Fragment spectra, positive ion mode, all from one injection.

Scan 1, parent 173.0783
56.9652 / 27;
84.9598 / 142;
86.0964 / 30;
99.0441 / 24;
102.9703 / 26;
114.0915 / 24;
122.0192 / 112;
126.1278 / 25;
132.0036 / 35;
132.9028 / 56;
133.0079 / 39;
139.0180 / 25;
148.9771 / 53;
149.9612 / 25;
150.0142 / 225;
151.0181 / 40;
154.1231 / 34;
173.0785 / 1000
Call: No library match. No confident formula. Fragments with one fitting formula: 99.0441 C5H7O2+. It comes off at 476 s.

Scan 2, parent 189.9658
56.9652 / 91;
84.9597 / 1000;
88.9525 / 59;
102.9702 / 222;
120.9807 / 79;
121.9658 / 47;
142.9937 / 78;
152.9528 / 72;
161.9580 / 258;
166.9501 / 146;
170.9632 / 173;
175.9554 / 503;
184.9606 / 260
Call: Reads as inorganic or metal-containing ion. Confidence 0.80. It comes off at 476 s.

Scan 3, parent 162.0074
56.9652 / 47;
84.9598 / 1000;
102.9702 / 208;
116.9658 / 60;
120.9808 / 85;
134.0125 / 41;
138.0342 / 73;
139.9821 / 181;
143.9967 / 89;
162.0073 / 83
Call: Reads as metal adduct ion. Confidence 0.64. It comes off at 478 s.

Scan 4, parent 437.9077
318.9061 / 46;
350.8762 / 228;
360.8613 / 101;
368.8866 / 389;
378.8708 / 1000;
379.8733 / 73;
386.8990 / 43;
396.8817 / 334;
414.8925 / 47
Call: Reads as inorganic or metal-containing ion. Confidence 0.80. It comes off at 479 s.

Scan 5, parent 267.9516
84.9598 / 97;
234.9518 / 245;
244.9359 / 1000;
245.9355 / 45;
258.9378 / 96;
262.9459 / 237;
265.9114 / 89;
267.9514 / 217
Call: Reads as inorganic or metal-containing ion. Confidence 0.80. It comes off at 479 s.

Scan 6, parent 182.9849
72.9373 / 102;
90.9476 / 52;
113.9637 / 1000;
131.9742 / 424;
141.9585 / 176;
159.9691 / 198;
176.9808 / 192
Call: Reads as inorganic or metal-containing ion. Confidence 0.80. It comes off at 480 s.

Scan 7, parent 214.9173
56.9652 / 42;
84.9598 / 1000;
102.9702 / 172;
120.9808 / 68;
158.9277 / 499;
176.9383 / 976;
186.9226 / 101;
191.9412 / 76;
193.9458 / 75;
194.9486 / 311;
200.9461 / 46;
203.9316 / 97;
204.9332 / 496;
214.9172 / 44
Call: Reads as inorganic or metal-containing ion. Confidence 0.80. It comes off at 480 s.

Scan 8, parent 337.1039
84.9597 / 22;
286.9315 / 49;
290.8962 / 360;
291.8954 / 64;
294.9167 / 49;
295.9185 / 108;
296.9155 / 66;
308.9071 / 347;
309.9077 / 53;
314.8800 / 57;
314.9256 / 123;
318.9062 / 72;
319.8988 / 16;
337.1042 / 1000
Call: The ion is C18H18NaO5+. Another ion of the same compound would help confirm this. It comes off at 482 s.

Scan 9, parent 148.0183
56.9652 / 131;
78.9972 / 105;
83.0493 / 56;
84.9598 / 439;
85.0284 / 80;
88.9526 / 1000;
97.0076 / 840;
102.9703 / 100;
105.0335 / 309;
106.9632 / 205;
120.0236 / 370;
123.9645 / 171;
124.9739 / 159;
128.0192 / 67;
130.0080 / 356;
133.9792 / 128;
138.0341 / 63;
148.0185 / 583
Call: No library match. No confident formula. Precursor loses H2O to 130.0080, CO to 120.0236. Fragments with one fitting formula: 85.0284 C4H5O2+, 83.0493 C5H7O+. It comes off at 485 s.

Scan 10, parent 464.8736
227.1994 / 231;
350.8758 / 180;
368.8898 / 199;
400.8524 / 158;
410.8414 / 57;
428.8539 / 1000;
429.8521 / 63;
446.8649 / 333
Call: Reads as inorganic or metal-containing ion. Confidence 0.80. It comes off at 485 s.

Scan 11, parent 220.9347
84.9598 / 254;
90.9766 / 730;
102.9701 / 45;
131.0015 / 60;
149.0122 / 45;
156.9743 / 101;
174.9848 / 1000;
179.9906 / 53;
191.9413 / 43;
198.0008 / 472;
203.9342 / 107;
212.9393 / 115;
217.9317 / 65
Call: Reads as inorganic or metal-containing ion. Confidence 0.80. It comes off at 489 s.

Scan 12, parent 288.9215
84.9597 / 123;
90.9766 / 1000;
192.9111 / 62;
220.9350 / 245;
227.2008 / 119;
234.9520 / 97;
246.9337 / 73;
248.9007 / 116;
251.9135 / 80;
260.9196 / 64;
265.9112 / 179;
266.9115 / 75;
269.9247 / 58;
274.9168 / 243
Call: Reads as inorganic or metal-containing ion. Confidence 0.80. It comes off at 490 s.

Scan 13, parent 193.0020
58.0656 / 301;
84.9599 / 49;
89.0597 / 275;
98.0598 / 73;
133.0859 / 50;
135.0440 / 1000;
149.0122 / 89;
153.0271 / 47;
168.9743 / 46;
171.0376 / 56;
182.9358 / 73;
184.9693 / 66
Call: Reads as calcium adduct ion (CaC4H9O6+). Confidence 0.58. It comes off at 491 s.

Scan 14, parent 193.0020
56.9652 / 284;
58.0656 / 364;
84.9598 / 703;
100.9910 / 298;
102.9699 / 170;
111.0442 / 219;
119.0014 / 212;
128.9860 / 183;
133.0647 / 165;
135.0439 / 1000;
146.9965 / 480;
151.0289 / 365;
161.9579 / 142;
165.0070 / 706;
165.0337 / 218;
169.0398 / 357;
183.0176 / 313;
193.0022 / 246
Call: Reads as calcium adduct ion (CaC4H9O6+). Confidence 0.64. It comes off at 491 s.

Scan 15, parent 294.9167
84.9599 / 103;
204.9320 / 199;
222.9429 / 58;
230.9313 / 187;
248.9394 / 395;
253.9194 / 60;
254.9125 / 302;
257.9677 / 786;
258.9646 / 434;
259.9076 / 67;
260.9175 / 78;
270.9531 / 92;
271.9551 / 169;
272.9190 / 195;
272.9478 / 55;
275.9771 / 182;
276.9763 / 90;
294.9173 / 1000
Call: Reads as inorganic or metal-containing ion. Confidence 0.80. It comes off at 491 s.

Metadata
Mass spectrometer: Q Exactive
Study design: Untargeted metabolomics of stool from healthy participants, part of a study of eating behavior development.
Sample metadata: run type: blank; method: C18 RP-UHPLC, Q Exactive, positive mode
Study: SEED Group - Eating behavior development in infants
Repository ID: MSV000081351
